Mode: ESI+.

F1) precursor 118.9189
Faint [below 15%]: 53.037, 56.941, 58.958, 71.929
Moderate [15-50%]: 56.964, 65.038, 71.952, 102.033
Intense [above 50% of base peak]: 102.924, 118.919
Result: Likely inorganic or metal-containing ion. This scan alone may not settle the call. Estimated probability 0.78. RT = 2.5 min

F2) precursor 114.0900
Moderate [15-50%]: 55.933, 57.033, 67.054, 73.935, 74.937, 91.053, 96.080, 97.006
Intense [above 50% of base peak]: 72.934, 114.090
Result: Ion formula probably C6H12NO+. Much of the strong signal is not assigned to this ion. RT = 2.8 min

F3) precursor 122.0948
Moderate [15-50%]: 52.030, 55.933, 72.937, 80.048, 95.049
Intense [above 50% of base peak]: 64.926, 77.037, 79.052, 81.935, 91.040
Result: Ion formula probably C8H12N+. This scan alone may not settle the call. Much of the strong signal is not assigned to this ion. RT = 3.1 min

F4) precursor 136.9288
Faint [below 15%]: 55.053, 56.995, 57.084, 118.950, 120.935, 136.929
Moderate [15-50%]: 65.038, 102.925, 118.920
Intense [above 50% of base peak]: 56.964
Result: Likely inorganic or metal-containing ion. Estimated probability 0.80. RT = 3.2 min

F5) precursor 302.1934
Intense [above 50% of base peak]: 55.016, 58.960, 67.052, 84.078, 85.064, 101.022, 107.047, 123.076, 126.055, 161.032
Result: Ion formula probably C15H28NO5+. Much of the strong signal is not assigned to this ion. RT = 3.9 min

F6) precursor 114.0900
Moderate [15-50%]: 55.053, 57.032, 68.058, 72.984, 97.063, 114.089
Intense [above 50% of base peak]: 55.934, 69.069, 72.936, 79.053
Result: Ion C6H12NO+, likely [M+H]+ of C6H11NO; structure open. Much of the strong signal is not assigned to this ion. RT = 4.0 min

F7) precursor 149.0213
Faint [below 15%]: 55.914, 97.004, 134.024
Moderate [15-50%]: 52.029, 53.038, 62.982, 109.051
Intense [above 50% of base peak]: 51.023 [C4H3+ (loss of C4H2O3)], 65.037 [C5H5+ (loss of C3O3)], 77.037 [C6H5+ (loss of C2O3)]
Result: Ion formula probably C8H5O3+. This scan alone may not settle the call. Estimated probability 0.69. RT = 4.0 min

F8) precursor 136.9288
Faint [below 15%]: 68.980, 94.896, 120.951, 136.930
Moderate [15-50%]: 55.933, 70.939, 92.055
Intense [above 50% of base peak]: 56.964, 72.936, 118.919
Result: Likely inorganic or metal-containing ion. This scan alone may not settle the call. Estimated probability 0.78. RT = 4.5 min

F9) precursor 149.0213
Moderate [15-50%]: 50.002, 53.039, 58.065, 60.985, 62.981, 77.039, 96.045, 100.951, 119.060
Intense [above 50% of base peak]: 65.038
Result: Ion formula probably C8H5O3+. This scan alone may not settle the call. Much of the strong signal is not assigned to this ion. RT = 4.6 min

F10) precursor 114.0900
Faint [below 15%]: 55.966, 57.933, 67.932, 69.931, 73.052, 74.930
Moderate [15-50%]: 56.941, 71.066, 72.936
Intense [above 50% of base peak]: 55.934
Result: Likely inorganic or metal-containing ion. Estimated probability 0.80. RT = 4.8 min

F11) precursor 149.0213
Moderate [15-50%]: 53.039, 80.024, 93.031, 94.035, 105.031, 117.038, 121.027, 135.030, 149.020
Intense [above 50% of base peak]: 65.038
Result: Ion formula probably C8H5O3+. RT = 5.5 min

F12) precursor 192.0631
Faint [below 15%]: 56.942, 66.042, 72.935, 93.032 [C6H5O+ (loss of C4H5NO2)], 94.035, 107.047 [C7H7O+ (loss of C3H3NO2)], 135.041
Moderate [15-50%]: 91.054 [C7H7+ (loss of C3H3NO3)], 120.043 [C7H6NO+ (loss of C3H4O2)]
Intense [above 50% of base peak]: 65.038 [C5H5+ (loss of C5H5NO3)]
Result: Ion C10H10NO3+, likely [M+H]+ of C10H9NO3; structure open. This scan alone may not settle the call. Estimated probability 0.76. RT = 5.7 min

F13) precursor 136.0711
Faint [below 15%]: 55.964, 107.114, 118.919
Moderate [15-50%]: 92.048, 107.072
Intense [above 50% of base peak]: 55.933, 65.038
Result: Unassigned. RT = 6.1 min

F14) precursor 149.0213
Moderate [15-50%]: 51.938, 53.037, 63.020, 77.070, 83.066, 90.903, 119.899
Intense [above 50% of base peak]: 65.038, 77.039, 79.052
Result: Ion formula probably C8H5O3+. This scan alone may not settle the call. Much of the strong signal is not assigned to this ion. RT = 6.4 min

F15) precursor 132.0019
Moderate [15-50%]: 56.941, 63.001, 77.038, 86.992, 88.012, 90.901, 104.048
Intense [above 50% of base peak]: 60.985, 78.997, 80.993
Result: Likely inorganic or metal-containing ion. This scan alone may not settle the call. Estimated probability 0.73. RT = 6.7 min

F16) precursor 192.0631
Faint [below 15%]: 59.006, 107.045, 121.063 [C8H9O+ (loss of C2HNO2)]
Moderate [15-50%]: 55.054 [C4H7+ (loss of C6H3NO3)], 119.047 [C8H7O+ (loss of C2H3NO2)], 120.047, 162.054 [C9H8NO2+ (loss of CH2O)], 170.912, 192.063 [precursor]
Intense [above 50% of base peak]: 121.027 [C7H5O2+ (loss of C3H5NO)]
Result: Ion C10H10NO3+, likely [M+H]+ of C10H9NO3; structure open. This scan alone may not settle the call. Estimated probability 0.76. RT = 6.9 min

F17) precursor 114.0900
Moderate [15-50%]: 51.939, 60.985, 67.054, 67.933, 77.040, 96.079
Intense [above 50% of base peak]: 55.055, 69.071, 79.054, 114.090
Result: Ion C6H12NO+, likely [M+H]+ of C6H11NO; structure open. RT = 7.0 min

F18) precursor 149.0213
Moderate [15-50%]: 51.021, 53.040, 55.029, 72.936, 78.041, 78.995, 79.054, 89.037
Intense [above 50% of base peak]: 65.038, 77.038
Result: Ion formula probably C8H5O3+. This scan alone may not settle the call. Much of the strong signal is not assigned to this ion. RT = 7.1 min

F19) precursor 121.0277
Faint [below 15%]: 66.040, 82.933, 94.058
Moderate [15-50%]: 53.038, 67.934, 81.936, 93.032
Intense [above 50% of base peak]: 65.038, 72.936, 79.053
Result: Ion C7H5O2+, likely [M+H]+ of C7H4O2; structure open. Much of the strong signal is not assigned to this ion. RT = 7.1 min

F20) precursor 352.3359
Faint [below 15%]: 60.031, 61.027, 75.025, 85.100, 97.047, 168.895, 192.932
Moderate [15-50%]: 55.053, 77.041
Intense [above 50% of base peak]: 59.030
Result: Fragments with one fitting formula: 85.100 C6H13+, 61.027 C2H5O2+, 55.053 C4H7+. RT = 7.2 min

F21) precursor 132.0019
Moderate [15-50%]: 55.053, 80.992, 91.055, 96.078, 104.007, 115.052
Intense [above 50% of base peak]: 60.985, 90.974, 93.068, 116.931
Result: Likely inorganic or metal-containing ion. This scan alone may not settle the call. Estimated probability 0.71. RT = 7.4 min

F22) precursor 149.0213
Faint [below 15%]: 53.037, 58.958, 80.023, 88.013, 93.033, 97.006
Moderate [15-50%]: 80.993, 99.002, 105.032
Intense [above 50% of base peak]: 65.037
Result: Ion formula probably C8H5O3+. This scan alone may not settle the call. RT = 7.7 min

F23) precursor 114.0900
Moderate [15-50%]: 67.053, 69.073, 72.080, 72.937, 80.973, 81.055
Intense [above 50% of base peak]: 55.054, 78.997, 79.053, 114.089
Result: Mass differences fit H2O + NH3 to 79.053, C2H2O to 72.080. Fragments with one fitting formula: 72.080 C4H10N+, 67.053 C5H7+, 55.054 C4H7+. RT = 8.2 min

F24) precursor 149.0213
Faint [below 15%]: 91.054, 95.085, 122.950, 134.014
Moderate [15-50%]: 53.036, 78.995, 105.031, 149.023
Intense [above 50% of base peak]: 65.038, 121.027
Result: Ion formula probably C8H5O3+. RT = 8.3 min

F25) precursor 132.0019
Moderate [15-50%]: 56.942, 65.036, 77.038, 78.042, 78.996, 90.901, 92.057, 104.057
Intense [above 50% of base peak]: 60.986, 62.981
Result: Likely inorganic or metal-containing ion. This scan alone may not settle the call. Estimated probability 0.78. RT = 8.5 min

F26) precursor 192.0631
Faint [below 15%]: 56.963, 146.057, 152.901
Moderate [15-50%]: 108.051, 120.043 [C7H6NO+ (loss of C3H4O2)], 134.891, 135.044 [C8H7O2+ (loss of C2H3NO)], 162.055, 192.062 [precursor]
Intense [above 50% of base peak]: 121.027 [C7H5O2+ (loss of C3H5NO)]
Result: Ion C10H10NO3+, likely [M+H]+ of C10H9NO3; structure open. This scan alone may not settle the call. Estimated probability 0.74. RT = 8.8 min

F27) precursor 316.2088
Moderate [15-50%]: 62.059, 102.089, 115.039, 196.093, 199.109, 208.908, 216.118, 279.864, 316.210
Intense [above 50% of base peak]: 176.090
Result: Ion formula probably C16H30NO5+. RT = 9.3 min

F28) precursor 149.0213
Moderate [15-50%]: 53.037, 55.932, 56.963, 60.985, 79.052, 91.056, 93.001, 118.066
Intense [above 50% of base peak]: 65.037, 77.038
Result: Ion formula probably C8H5O3+. This scan alone may not settle the call. Much of the strong signal is not assigned to this ion. RT = 10.0 min

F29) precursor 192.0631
Faint [below 15%]: 56.963, 65.039 [C5H5+ (loss of C5H5NO3)], 81.072, 137.075, 152.900, 162.090, 175.918
Moderate [15-50%]: 120.042, 163.058
Intense [above 50% of base peak]: 121.027 [C7H5O2+ (loss of C3H5NO)]
Result: Ion formula probably C10H10NO3+. This scan alone may not settle the call. Estimated probability 0.81. RT = 10.1 min

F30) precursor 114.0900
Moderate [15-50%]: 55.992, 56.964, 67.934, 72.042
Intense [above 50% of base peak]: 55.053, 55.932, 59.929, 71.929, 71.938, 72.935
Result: Ion formula C6H12NO+; adduct and structure open. This scan alone may not settle the call. Much of the strong signal is not assigned to this ion. RT = 10.4 min

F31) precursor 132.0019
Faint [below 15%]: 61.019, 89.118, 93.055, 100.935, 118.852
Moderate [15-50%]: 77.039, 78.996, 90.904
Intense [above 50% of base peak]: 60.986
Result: Likely inorganic or metal-containing ion. This scan alone may not settle the call. Estimated probability 0.76. RT = 10.6 min

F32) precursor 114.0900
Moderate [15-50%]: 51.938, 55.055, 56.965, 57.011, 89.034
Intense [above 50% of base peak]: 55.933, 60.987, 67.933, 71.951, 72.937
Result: Ion formula probably C6H12NO+. This scan alone may not settle the call. Much of the strong signal is not assigned to this ion. RT = 11.5 min

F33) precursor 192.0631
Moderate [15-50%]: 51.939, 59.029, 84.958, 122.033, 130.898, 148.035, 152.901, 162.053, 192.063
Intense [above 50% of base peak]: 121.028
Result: Ion formula probably C10H10NO3+. This scan alone may not settle the call. Much of the strong signal is not assigned to this ion. RT = 11.7 min

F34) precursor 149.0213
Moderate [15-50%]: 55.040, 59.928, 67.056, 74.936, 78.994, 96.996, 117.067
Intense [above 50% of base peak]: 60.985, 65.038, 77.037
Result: Ion formula probably C8H5O3+. This scan alone may not settle the call. Much of the strong signal is not assigned to this ion. RT = 11.9 min

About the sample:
Acquired on: 6520 Quadrupole Time-of-Flight LC/MS
Run type: blank
Project: Exometabolome of Brachypodium and rhizosphere Pseudomonas fluorescens with and without Fe
MassIVE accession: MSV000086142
